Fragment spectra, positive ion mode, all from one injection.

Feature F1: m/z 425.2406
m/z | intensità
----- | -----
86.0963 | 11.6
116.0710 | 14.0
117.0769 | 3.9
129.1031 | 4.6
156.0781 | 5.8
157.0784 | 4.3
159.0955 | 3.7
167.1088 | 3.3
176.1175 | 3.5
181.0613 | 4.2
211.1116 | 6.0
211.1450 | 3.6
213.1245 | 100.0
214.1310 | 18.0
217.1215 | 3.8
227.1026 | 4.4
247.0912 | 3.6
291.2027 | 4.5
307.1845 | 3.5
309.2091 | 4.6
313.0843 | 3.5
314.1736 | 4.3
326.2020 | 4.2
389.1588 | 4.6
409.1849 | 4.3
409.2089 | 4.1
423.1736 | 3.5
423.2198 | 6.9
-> Tentative composition C20H33N4O6+. Confidence 0.58. Observed at 147 s.
Peaks:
  m/z 86.0963 C5H12N+
  m/z 116.0710 C5H10NO2+
  m/z 129.1031 C6H13N2O+
  m/z 181.0613 C8H9N2O3+
  m/z 211.1116 C15H15O+
  m/z 213.1245 C10H17N2O3+
  m/z 227.1026 C10H15N2O4+ (loss of C10H18N2O2)
  m/z 291.2027 C12H27N4O4+ (loss of C8H6O2)
  m/z 309.2091 C19H25N4+ (loss of CH8O6)
  m/z 409.2089 C19H29N4O6+ (loss of CH4)

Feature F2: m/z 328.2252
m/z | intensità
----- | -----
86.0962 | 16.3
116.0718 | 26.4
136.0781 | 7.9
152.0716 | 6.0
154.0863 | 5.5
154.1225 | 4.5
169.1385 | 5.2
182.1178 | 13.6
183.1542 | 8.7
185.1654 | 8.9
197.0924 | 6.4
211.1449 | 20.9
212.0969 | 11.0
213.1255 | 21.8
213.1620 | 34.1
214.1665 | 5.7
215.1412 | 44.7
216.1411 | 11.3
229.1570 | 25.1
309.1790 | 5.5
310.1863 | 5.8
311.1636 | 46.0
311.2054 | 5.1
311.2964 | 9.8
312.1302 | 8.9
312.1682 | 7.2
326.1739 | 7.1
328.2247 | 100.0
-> C16H30N3O4+; most likely C16H29N3O4 as [M+H]+. No structure assigned. This scan alone may not settle the call. Confidence 0.87. Observed at 148 s.
Peaks:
  m/z 86.0962 C5H12N+
  m/z 116.0718 C5H10NO2+
  m/z 152.0716 C8H10NO2+ (loss of C8H20N2O2)
  m/z 154.0863 C8H12NO2+ (loss of C8H18N2O2)
  m/z 154.1225 C9H16NO+ (loss of C7H14N2O3)
  m/z 182.1178 C10H16NO2+ (loss of C6H14N2O2)
  m/z 185.1654 C10H21N2O+ (loss of C6H9NO3)
  m/z 197.0924 C9H13N2O3+ (loss of C7H17NO)
  m/z 211.1449 C11H19N2O2+ (loss of C5H11NO2)
  m/z 328.2247 precursor

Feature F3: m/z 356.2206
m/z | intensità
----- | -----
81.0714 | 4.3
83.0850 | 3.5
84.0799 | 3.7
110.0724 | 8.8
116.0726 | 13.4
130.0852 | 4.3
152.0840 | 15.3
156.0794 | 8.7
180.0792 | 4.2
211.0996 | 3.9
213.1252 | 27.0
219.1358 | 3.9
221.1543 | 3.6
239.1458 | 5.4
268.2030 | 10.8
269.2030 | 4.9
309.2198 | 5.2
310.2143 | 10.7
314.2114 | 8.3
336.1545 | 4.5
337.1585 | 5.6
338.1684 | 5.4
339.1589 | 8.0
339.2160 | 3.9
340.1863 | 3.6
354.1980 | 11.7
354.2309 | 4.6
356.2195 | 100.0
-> Tentative composition C17H30N3O5+. This scan alone may not settle the call. Confidence 0.72. Observed at 148 s.
Peaks:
  m/z 81.0714 C6H9+
  m/z 83.0850 C6H11+
  m/z 84.0799 C5H10N+
  m/z 130.0852 C6H12NO2+
  m/z 156.0794 C11H10N+
  m/z 180.0792 C13H10N+ (loss of C4H20N2O5)
  m/z 221.1543 C14H21O2+ (loss of C3H9N3O3)
  m/z 268.2030 C14H26N3O2+ (loss of C3H4O3)
  m/z 310.2143 C16H28N3O3+ (loss of CH2O2)
  m/z 340.1863 C16H26N3O5+ (loss of CH4)
  m/z 356.2195 precursor

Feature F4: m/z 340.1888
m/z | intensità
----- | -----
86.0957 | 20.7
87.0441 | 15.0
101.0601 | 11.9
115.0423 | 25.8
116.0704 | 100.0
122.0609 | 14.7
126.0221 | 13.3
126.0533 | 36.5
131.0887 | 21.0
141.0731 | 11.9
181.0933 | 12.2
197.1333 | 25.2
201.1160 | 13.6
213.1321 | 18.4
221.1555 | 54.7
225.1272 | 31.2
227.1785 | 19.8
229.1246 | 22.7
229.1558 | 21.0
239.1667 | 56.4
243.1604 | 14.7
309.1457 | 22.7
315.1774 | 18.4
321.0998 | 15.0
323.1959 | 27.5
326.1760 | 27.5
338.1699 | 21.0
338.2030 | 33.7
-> Tentative composition C16H26N3O5+. This spectrum alone may not be enough to confirm it. Confidence 0.64. Observed at 148 s.
Peaks:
  m/z 86.0957 C5H12N+
  m/z 87.0441 C4H7O2+
  m/z 101.0601 C5H9O2+
  m/z 116.0704 C5H10NO2+
  m/z 122.0609 C7H8NO+
  m/z 126.0533 C6H8NO2+
  m/z 197.1333 C15H17+ (loss of CH9N3O5)
  m/z 221.1555 C14H21O2+ (loss of C2H5N3O3)
  m/z 229.1558 C11H21N2O3+ (loss of C5H5NO2)
  m/z 243.1604 C13H23O4+ (loss of C3H3N3O)
  m/z 309.1457 C15H21N2O5+ (loss of CH5N)

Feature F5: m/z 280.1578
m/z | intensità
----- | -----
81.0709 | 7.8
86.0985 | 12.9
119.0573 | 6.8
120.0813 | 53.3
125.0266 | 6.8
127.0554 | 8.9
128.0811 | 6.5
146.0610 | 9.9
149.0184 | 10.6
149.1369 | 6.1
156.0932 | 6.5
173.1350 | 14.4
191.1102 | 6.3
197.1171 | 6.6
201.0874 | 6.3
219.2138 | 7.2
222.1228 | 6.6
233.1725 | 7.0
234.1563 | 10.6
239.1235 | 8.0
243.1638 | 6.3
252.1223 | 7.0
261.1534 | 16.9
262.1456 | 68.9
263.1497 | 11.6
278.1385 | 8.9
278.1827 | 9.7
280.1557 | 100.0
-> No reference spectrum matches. Formula candidates: C12H26NO4S+, score 0.29. Neutral losses: H2O to 262.1456. Small ions: 120.0813 C8H10N+, 81.0709 C6H9+. Commonly read as 120.0813 (phenylalanine immonium), though other structures fit. Observed at 148 s.

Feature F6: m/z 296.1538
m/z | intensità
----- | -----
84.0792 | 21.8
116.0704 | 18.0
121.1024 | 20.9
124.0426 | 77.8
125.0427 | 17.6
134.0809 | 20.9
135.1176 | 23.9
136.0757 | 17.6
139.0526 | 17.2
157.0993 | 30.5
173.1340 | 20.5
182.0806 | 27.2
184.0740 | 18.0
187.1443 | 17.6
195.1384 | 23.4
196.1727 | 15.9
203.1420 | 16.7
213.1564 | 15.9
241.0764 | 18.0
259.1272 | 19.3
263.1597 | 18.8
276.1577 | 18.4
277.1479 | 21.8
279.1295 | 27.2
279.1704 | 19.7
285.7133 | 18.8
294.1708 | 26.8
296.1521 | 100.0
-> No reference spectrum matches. Formula candidates: C12H26NO5S+, score 0.08. Small ions: 135.1176 C10H15+, 134.0809 C5H12NO3+, 121.1024 C9H13+, 116.0704 C5H10NO2+, 84.0792 C5H10N+. Commonly read as 84.0792 (lysine or pipecolate immonium), though other structures fit. Observed at 149 s.

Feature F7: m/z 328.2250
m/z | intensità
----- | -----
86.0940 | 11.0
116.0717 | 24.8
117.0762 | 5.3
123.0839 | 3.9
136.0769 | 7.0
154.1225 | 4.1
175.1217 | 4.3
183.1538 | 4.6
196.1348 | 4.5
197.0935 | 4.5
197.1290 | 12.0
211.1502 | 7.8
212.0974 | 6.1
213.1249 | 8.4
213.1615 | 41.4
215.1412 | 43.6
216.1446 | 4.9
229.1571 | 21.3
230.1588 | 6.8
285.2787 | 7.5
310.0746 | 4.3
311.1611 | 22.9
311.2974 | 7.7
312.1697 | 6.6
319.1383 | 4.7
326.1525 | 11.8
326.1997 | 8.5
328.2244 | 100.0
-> C16H30N3O4+; most likely C16H29N3O4 as [M+H]+. No structure assigned. This scan alone may not settle the call. Confidence 0.93. Observed at 149 s.
Peaks:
  m/z 116.0717 C5H10NO2+
  m/z 136.0769 C8H10NO+ (loss of C8H20N2O3)
  m/z 154.1225 C9H16NO+ (loss of C7H14N2O3)
  m/z 175.1217 C11H15N2+ (loss of C5H15NO4)
  m/z 196.1348 C11H18NO2+ (loss of C5H12N2O2)
  m/z 197.0935 C9H13N2O3+ (loss of C7H17NO)
  m/z 197.1290 C10H17N2O2+ (loss of C6H13NO2)
  m/z 213.1615 C11H21N2O2+ (loss of C5H9NO2)
  m/z 328.2244 precursor

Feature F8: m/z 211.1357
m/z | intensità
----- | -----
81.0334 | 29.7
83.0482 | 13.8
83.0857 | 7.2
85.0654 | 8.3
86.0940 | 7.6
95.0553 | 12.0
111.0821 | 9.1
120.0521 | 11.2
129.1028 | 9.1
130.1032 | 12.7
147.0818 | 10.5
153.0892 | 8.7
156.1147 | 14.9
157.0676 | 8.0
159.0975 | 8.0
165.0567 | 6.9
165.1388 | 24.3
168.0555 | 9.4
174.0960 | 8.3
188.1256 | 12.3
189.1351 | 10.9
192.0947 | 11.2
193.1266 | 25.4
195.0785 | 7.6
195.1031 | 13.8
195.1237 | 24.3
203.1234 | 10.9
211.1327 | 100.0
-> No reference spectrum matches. No confident formula. Neutral losses: H2O to 193.1266. Observed at 149 s.

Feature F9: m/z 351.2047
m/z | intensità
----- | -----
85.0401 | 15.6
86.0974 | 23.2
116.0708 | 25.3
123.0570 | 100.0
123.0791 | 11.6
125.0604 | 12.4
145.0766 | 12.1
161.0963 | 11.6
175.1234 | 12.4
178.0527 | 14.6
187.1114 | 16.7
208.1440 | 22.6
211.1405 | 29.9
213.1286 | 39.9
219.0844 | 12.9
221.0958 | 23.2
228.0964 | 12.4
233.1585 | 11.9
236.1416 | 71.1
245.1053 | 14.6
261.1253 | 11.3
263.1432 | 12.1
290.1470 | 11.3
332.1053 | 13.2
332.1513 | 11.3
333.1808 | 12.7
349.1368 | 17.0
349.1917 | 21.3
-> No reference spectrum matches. No confident formula. Small ions: 116.0708 C5H10NO2+, 86.0974 C5H12N+, 85.0401 C3H5N2O+. Commonly read as 86.0974 (leucine or isoleucine immonium), though other structures fit. Observed at 149 s.

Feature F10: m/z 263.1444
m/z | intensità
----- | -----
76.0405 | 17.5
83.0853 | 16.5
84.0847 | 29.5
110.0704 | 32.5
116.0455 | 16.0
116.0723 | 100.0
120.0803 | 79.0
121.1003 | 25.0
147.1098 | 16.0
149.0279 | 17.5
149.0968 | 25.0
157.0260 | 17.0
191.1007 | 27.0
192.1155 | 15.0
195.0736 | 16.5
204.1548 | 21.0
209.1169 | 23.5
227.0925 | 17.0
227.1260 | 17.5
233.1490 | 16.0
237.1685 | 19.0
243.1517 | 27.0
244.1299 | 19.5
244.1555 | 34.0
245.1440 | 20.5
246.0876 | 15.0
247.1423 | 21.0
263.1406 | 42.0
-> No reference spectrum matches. No confident formula. Small ions: 83.0853 C6H11+, 76.0405 C2H6NO2+. Observed at 150 s.

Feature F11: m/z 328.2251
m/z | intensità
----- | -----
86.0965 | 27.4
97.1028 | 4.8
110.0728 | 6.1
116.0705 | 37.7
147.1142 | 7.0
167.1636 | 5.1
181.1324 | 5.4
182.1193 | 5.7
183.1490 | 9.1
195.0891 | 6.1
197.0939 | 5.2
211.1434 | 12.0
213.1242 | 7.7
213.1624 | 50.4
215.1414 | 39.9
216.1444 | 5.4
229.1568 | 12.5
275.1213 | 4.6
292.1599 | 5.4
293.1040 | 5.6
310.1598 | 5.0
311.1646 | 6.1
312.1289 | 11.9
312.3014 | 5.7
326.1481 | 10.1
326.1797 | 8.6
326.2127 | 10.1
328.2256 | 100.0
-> C16H30N3O4+; most likely C16H29N3O4 as [M+H]+. No structure assigned. This scan alone may not settle the call. Confidence 0.92. Observed at 150 s.
Peaks:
  m/z 86.0965 C5H12N+
  m/z 116.0705 C5H10NO2+
  m/z 147.1142 C6H15N2O2+ (loss of C10H15NO2)
  m/z 181.1324 C10H17N2O+ (loss of C6H13NO3)
  m/z 182.1193 C10H16NO2+ (loss of C6H14N2O2)
  m/z 183.1490 C10H19N2O+ (loss of C6H11NO3)
  m/z 197.0939 C9H13N2O3+ (loss of C7H17NO)
  m/z 211.1434 C11H19N2O2+ (loss of C5H11NO2)
  m/z 213.1242 C10H17N2O3+ (loss of C6H13NO)
  m/z 328.2256 precursor

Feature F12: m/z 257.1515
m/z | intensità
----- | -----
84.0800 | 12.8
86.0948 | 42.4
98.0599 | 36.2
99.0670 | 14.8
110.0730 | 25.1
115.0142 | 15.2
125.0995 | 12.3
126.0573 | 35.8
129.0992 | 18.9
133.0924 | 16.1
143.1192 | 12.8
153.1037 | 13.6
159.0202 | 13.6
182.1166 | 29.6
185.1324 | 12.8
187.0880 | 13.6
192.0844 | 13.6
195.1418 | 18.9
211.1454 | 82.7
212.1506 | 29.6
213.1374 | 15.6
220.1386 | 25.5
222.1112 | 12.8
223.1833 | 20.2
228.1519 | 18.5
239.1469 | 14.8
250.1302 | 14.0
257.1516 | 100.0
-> Ion formula C12H21N2O4+; adduct and structure open. This scan alone may not settle the call. Confidence 0.91. Observed at 150 s.
Peaks:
  m/z 84.0800 C5H10N+ (loss of C7H11NO4)
  m/z 86.0948 C5H12N+ (loss of C7H9NO4)
  m/z 98.0599 C5H8NO+ (loss of C7H13NO3)
  m/z 115.0142 C3H3N2O3+ (loss of C9H18O)
  m/z 143.1192 C7H15N2O+ (loss of C5H6O3)
  m/z 153.1037 C8H13N2O+ (loss of C4H8O3)
  m/z 182.1166 C10H16NO2+ (loss of C2H5NO2)
  m/z 187.0880 C11H11N2O+ (loss of CH10O3)
  m/z 211.1454 C11H19N2O2+ (loss of CH2O2)
  m/z 222.1112 C12H16NO3+ (loss of H2O + NH3)
  m/z 257.1516 precursor

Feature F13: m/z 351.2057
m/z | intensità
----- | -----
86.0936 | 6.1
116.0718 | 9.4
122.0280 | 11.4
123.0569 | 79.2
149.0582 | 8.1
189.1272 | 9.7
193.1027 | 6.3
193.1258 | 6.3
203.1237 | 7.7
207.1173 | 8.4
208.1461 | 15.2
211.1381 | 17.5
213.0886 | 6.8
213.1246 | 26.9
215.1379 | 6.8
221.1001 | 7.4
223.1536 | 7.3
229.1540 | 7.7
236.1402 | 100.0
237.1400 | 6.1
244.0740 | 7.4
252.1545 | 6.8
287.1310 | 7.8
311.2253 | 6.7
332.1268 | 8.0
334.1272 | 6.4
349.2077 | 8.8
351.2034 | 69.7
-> Tentative composition C17H27N4O4+. This scan alone may not settle the call. Confidence 0.73. Observed at 150 s.
Peaks:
  m/z 116.0718 C5H10NO2+
  m/z 189.1272 C13H17O+ (loss of C4H10N4O3)
  m/z 193.1027 C15H13+ (loss of C2H14N4O4)
  m/z 211.1381 C6H19N4O4+ (loss of C11H8)
  m/z 213.1246 C10H17N2O3+ (loss of C7H10N2O)
  m/z 215.1379 C10H19N2O3+ (loss of C7H8N2O)
  m/z 223.1536 C11H19N4O+ (loss of C6H8O3)
  m/z 229.1540 C11H21N2O3+ (loss of C6H6N2O)
  m/z 236.1402 C12H18N3O2+ (loss of C5H9NO2)
  m/z 237.1400 C16H17N2+ (loss of CH10N2O4)
  m/z 351.2034 precursor

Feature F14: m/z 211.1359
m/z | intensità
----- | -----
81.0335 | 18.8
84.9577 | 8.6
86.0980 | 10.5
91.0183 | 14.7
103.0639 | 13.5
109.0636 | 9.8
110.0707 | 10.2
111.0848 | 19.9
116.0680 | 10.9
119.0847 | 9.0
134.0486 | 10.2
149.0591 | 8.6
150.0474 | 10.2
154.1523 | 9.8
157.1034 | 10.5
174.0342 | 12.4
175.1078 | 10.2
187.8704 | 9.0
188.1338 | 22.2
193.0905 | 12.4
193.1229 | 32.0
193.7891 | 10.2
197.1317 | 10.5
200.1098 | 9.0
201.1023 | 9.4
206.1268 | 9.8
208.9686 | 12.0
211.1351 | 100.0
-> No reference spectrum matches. No confident formula. Neutral losses: 3 H2O to 157.1034. Observed at 151 s.

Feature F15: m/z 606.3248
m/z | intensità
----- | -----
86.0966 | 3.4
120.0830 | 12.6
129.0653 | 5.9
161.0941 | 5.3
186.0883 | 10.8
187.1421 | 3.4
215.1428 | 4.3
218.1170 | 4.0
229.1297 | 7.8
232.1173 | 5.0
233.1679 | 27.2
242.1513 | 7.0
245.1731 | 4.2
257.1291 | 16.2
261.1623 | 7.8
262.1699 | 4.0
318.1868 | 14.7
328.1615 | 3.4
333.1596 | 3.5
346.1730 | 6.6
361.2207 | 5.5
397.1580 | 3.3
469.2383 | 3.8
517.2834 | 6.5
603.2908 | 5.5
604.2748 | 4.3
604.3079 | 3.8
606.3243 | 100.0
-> C28H44N7O8+; most likely C28H43N7O8 as [M+H]+. No structure assigned. Class: Polypeptides. Confidence 0.91. Observed at 152 s.
Peaks:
  m/z 86.0966 C5H12N+
  m/z 129.0653 C5H9N2O2+
  m/z 186.0883 C7H12N3O3+
  m/z 215.1428 C15H19O+
  m/z 229.1297 C9H17N4O3+
  m/z 257.1291 C15H17N2O2+
  m/z 328.1615 C13H22N5O5+
  m/z 333.1596 C21H21N2O2+
  m/z 397.1580 C18H25N2O8+
  m/z 469.2383 C20H33N6O7+ (loss of C8H11NO)
  m/z 606.3243 precursor

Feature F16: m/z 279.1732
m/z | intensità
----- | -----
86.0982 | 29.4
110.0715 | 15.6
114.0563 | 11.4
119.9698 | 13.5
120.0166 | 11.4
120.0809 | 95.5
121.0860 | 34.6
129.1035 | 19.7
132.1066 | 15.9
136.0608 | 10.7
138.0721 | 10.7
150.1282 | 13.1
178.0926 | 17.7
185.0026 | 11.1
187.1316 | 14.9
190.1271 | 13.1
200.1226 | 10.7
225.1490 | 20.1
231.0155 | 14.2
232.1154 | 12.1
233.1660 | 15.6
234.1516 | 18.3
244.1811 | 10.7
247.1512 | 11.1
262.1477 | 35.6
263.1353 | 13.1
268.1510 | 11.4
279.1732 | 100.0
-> Ion formula C15H23N2O3+; adduct and structure open. This scan alone may not settle the call. Observed at 152 s.

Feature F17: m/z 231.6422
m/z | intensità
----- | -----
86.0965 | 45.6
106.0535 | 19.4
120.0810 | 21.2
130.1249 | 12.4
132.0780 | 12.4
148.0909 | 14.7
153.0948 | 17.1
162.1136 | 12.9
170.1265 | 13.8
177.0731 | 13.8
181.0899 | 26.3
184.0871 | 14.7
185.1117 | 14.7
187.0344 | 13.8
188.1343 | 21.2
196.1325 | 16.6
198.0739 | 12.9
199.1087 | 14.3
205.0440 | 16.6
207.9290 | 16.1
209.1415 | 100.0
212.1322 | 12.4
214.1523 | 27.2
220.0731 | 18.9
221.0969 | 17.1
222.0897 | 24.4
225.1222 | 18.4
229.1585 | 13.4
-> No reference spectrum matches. No confident formula. Observed at 153 s.

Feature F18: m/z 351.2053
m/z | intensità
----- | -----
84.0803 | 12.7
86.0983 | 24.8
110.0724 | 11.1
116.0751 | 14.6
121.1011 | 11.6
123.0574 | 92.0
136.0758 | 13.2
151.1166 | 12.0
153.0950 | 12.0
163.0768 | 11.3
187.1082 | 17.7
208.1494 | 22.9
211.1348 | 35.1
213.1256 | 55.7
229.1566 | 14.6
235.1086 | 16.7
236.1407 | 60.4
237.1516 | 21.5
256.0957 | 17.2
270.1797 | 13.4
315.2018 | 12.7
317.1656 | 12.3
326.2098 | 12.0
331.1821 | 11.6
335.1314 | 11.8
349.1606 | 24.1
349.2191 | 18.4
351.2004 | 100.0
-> Tentative composition C17H27N4O4+. This scan alone may not settle the call. Observed at 153 s.

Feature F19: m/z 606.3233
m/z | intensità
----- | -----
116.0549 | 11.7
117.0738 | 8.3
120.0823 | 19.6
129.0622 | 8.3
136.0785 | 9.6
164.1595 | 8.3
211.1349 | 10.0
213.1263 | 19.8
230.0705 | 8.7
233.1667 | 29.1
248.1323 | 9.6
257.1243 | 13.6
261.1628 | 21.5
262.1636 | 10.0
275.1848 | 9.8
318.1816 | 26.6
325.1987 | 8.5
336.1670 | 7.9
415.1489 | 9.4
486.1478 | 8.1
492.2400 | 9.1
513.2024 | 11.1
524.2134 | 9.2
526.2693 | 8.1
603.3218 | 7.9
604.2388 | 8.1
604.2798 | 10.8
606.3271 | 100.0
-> C28H44N7O8+; most likely C28H43N7O8 as [M+H]+. No structure assigned. Class: Polypeptides. This scan alone may not settle the call. Confidence 0.89. Observed at 154 s.
Peaks:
  m/z 120.0823 C8H10N+
  m/z 213.1263 C15H17O+
  m/z 233.1667 C14H21N2O+
  m/z 261.1628 C20H21+
  m/z 415.1489 C21H23N2O7+ (loss of C7H21N5O)
  m/z 526.2693 C27H36N5O6+ (loss of CH8N2O2)
  m/z 606.3271 precursor

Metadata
Organism: Mus musculus
MS platform: maXis
Preparation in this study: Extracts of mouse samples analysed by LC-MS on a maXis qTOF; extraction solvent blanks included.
This injection: genotype: Cd8a knockout; model: MUP-uPA
Project: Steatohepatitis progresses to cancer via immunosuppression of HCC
Keywords: HCC, NAFLD, NASH
